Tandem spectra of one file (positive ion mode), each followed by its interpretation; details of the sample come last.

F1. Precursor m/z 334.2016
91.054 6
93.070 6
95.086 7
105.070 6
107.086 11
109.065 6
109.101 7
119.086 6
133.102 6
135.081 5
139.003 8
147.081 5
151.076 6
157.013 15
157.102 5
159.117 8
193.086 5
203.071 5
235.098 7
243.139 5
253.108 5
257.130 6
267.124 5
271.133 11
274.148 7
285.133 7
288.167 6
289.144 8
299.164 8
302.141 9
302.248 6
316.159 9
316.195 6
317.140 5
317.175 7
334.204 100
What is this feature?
Low-mass fragments fit 159.117 C12H15+, 109.101 C8H13+, 107.086 C8H11+. No confident formula. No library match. RT 439 s.

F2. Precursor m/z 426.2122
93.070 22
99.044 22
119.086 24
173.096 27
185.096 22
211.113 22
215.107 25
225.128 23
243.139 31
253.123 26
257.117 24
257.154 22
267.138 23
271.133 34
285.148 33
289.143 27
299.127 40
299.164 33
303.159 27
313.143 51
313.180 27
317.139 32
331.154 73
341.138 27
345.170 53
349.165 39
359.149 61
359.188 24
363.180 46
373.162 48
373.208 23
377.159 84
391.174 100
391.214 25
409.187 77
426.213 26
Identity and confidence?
Low-mass fragments fit 119.086 C9H11+, 99.044 C5H7O2+, 93.070 C7H9+. No confident formula. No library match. RT 445 s.

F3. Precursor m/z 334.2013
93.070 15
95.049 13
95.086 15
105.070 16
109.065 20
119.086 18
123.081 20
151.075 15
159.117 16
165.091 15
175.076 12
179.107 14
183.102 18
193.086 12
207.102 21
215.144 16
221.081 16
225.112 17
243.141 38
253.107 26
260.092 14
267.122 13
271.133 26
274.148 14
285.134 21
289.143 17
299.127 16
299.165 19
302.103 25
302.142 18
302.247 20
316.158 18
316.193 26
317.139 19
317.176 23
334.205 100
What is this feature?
Low-mass fragments fit 123.081 C8H11O+, 119.086 C9H11+, 109.065 C7H9O+. No confident formula. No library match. RT 445 s.

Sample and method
Source given for the study: environmental samples
Acquired on: Q Exactive
Preparation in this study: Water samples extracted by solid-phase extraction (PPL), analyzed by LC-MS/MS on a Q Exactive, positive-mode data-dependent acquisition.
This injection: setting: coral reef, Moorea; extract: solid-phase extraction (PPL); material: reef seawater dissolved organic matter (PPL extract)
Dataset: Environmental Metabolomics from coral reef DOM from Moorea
